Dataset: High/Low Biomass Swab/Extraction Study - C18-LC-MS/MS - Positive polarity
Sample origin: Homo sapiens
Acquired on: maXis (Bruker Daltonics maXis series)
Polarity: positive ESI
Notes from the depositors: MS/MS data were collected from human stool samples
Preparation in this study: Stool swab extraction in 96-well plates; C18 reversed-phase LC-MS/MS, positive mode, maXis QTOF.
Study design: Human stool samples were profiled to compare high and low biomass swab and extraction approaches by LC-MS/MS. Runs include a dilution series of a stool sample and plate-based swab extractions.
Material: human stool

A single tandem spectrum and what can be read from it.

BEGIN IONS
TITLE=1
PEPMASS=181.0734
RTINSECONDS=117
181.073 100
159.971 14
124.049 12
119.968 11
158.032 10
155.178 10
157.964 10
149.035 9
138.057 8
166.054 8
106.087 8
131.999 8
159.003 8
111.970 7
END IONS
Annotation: Best ion formula, uncertain: C7H9N4O2+. This spectrum alone may not be enough to confirm it.
